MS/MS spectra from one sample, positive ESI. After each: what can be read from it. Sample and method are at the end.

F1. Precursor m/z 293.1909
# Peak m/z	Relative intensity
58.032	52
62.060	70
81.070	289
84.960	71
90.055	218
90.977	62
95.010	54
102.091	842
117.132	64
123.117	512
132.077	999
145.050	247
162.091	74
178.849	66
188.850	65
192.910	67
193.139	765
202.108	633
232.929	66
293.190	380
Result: Small ions: 123.117 C9H15+, 102.091 C5H12NO+, 90.055 C3H8NO2+, 81.070 C6H9+, 62.060 C2H8NO+. tR 2.3 min.

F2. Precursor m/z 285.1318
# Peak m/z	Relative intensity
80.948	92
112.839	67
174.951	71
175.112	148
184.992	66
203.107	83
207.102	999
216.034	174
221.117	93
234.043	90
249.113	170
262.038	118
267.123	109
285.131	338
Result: Ranked ion formulas (unconfirmed): C13H18N4NaO2+, score 0.08. tR 2.9 min.

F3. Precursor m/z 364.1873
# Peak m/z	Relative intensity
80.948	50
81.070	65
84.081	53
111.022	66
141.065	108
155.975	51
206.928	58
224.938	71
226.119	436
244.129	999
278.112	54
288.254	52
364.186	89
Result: Ranked ion formulas (unconfirmed): C18H26N3O5+, score 0.18. Small ions: 141.065 C6H9N2O2+, 84.081 C5H10N+, 81.070 C6H9+. tR 3.2 min.

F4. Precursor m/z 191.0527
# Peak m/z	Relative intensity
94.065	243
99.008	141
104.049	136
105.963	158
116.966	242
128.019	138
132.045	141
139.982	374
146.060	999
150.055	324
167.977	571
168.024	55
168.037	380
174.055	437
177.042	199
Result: Reads as calcium adduct ion (CaC5H15N2OS+). tR 3.2 min.

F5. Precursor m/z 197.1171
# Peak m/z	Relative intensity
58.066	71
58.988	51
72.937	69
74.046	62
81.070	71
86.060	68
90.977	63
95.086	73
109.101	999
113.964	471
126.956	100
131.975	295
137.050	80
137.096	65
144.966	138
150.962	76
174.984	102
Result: Best ion formula, uncertain: C11H17O3+. Some main peaks are unassigned, so the spectrum may be mixed. tR 3.9 min.

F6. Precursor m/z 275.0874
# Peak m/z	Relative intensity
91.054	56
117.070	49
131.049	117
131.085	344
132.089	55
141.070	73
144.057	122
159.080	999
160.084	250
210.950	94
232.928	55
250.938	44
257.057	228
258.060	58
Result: Ranked ion formulas (unconfirmed): C11H19N2O2S2+, score 0.17. Small ions: 131.085 C10H11+, 91.054 C7H7+. tR 4.1 min.

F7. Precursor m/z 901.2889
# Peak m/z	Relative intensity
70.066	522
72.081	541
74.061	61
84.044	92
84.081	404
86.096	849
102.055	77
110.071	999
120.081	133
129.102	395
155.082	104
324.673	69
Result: Small ions: 155.082 C7H11N2O2+, 129.102 C6H13N2O+, 120.081 C8H10N+, 110.071 C5H8N3+, 102.055 C4H8NO2+, 86.096 C5H12N+, 84.081 C5H10N+, 84.044 C4H6NO+, 74.061 C3H8NO+, 72.081 C4H10N+, 70.066 C4H8N+. Commonly read as 110.071 (histidine immonium), 86.096 (leucine or isoleucine immonium), 84.081 (lysine or pipecolate immonium), though other structures fit. tR 4.3 min.

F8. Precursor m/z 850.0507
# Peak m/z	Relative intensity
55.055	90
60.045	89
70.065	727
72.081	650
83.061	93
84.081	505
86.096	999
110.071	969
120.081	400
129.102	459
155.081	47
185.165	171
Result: Small ions: 129.102 C6H13N2O+, 120.081 C8H10N+, 110.071 C5H8N3+, 86.096 C5H12N+, 84.081 C5H10N+, 83.061 C4H7N2+, 72.081 C4H10N+, 70.065 C4H8N+, 60.045 C2H6NO+, 55.055 C4H7+. Commonly read as 120.081 (phenylalanine immonium), 110.071 (histidine immonium), 86.096 (leucine or isoleucine immonium), though other structures fit. tR 4.4 min.

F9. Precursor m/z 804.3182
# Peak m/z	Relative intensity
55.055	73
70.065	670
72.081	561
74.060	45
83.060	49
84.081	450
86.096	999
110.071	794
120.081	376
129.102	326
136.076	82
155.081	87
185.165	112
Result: Small ions: 155.081 C7H11N2O2+, 136.076 C8H10NO+, 129.102 C6H13N2O+, 120.081 C8H10N+, 110.071 C5H8N3+, 86.096 C5H12N+, 84.081 C5H10N+, 72.081 C4H10N+, 70.065 C4H8N+, 55.055 C4H7+. Commonly read as 120.081 (phenylalanine immonium), 110.071 (histidine immonium), 86.096 (leucine or isoleucine immonium), though other structures fit. tR 4.4 min.

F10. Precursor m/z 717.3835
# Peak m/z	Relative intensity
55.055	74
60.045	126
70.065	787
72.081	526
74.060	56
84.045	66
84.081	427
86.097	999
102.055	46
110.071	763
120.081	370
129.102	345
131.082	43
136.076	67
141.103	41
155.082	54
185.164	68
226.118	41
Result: Small ions: 155.082 C7H11N2O2+, 136.076 C8H10NO+, 129.102 C6H13N2O+, 120.081 C8H10N+, 110.071 C5H8N3+, 86.097 C5H12N+, 84.081 C5H10N+, 84.045 C4H6NO+, 74.060 C3H8NO+, 72.081 C4H10N+, 70.065 C4H8N+, 60.045 C2H6NO+, 55.055 C4H7+. Commonly read as 120.081 (phenylalanine immonium), 110.071 (histidine immonium), 86.097 (leucine or isoleucine immonium), though other structures fit. tR 4.5 min.

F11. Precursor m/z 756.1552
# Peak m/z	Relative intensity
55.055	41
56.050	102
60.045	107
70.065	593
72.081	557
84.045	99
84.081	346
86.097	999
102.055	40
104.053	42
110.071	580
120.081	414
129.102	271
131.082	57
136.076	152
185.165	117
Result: Small ions: 136.076 C8H10NO+, 131.082 C5H11N2O2+, 129.102 C6H13N2O+, 120.081 C8H10N+, 110.071 C5H8N3+, 86.097 C5H12N+, 84.081 C5H10N+, 84.045 C4H6NO+, 72.081 C4H10N+, 70.065 C4H8N+, 60.045 C2H6NO+, 56.050 C3H6N+. Commonly read as 136.076 (tyrosine immonium), 120.081 (phenylalanine immonium), 110.071 (histidine immonium), though other structures fit. tR 4.7 min.

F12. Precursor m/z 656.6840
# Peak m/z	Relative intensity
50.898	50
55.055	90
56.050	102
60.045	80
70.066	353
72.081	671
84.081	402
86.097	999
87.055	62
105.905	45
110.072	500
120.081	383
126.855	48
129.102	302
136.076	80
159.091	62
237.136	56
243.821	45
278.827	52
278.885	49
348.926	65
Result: Small ions: 159.091 C10H11N2+, 136.076 C8H10NO+, 129.102 C6H13N2O+, 120.081 C8H10N+, 110.072 C5H8N3+, 87.055 C3H7N2O+, 86.097 C5H12N+, 84.081 C5H10N+, 72.081 C4H10N+, 70.066 C4H8N+, 60.045 C2H6NO+, 56.050 C3H6N+, 55.055 C4H7+. Commonly read as 120.081 (phenylalanine immonium), 110.072 (histidine immonium), 86.097 (leucine or isoleucine immonium), though other structures fit. tR 4.7 min.

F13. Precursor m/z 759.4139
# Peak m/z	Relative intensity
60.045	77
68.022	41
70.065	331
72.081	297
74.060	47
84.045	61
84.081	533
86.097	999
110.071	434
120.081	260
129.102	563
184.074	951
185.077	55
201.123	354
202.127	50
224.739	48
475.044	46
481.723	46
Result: Small ions: 129.102 C6H13N2O+, 120.081 C8H10N+, 110.071 C5H8N3+, 86.097 C5H12N+, 84.081 C5H10N+, 84.045 C4H6NO+, 72.081 C4H10N+, 70.065 C4H8N+. Commonly read as 120.081 (phenylalanine immonium), 110.071 (histidine immonium), 84.081 (lysine or pipecolate immonium), though other structures fit. tR 4.9 min.

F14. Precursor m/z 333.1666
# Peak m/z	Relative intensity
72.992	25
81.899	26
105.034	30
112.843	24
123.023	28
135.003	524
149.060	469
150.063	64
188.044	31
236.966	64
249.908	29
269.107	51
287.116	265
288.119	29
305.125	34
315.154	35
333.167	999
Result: Best ion formula, uncertain: C17H26NaO5+. Another ion of the same compound would help confirm this. tR 5.2 min.

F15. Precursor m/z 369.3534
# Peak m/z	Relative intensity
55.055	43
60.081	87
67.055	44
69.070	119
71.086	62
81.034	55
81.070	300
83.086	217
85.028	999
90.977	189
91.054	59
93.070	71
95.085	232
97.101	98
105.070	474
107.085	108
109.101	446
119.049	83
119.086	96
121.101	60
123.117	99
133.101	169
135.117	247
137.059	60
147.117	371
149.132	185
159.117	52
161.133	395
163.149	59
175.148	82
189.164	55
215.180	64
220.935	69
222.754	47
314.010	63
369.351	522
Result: The ion is C27H45+. tR 5.5 min.
Fragment ions: 369.351 = precursor; 215.180 = C16H23+; 189.164 = C14H21+; 175.148 = C13H19+; 163.149 = C12H19+; 161.133 = C12H17+; 159.117 = C12H15+; 149.132 = C11H17+; 147.117 = C11H15+; 135.117 = C10H15+; 133.101 = C10H13+; 123.117 = C9H15+; 121.101 = C9H13+; 119.086 = C9H11+; 109.101 = C8H13+; 107.085 = C8H11+; 105.070 = C8H9+; 97.101 = C7H13+; 95.085 = C7H11+; 93.070 = C7H9+; 91.054 = C7H7+; 83.086 = C6H11+; 81.070 = C6H9+; 71.086 = C5H11+; 69.070 = C5H9+; 67.055 = C5H7+; 55.055 = C4H7+
